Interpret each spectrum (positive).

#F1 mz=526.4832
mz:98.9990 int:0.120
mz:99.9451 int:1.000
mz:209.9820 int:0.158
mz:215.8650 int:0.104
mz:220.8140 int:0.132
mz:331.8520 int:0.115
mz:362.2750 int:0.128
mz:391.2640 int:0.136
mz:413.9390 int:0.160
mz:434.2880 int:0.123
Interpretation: No formula scored well. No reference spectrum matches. Eluted at 232 s.

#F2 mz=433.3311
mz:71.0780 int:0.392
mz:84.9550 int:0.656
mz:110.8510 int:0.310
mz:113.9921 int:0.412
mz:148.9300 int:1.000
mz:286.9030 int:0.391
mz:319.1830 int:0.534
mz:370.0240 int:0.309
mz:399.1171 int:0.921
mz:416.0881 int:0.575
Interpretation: Best ion formula, uncertain: C27H45O4+. Some main peaks are unassigned, so the spectrum may be mixed. Eluted at 232 s.

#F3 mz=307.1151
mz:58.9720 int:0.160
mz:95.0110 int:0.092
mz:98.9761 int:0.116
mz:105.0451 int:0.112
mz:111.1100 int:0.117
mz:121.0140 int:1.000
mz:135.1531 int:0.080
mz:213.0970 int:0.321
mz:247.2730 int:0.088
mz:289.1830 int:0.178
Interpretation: Best ion formula, uncertain: C14H20NaO6+. This ion alone may not settle the call. Eluted at 233 s.

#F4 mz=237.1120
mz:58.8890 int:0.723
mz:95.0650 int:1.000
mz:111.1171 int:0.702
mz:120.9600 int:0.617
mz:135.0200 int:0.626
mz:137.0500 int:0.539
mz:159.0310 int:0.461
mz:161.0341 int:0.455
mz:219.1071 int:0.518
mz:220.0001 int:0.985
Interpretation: No formula scored well. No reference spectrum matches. Eluted at 233 s.

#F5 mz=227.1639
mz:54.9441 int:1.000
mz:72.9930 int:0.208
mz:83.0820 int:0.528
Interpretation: The ion is C13H23O3+. A better scan would help confirm this. Some main peaks are unassigned, so the spectrum may be mixed. Eluted at 235 s.

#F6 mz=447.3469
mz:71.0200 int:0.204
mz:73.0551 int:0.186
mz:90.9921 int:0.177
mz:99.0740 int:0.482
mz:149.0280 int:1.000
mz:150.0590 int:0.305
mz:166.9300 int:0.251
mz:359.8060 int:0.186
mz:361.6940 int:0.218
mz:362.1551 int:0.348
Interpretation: Best ion formula, uncertain: C28H47O4+. Some main peaks are unassigned, so the spectrum may be mixed. Eluted at 235 s.

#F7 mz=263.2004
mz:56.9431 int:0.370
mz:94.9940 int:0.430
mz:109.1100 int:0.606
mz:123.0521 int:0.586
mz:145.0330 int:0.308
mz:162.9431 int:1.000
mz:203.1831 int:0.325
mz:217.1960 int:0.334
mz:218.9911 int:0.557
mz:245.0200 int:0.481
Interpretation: Best ion formula, uncertain: C17H27O2+. Some main peaks are unassigned, so the spectrum may be mixed. Eluted at 235 s.

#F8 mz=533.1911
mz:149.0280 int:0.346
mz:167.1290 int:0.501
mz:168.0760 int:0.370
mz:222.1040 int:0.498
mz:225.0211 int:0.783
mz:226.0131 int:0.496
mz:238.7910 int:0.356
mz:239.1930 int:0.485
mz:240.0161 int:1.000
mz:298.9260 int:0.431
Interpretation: No formula scored well. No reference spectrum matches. Eluted at 236 s.

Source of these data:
Organism: Homo sapiens
Acquired on: Orbitrap Eclipse
Sample metadata: material: plasma (NIST SRM 1950 reference material); method: MS/MS in quadrupole linear ion trap
Data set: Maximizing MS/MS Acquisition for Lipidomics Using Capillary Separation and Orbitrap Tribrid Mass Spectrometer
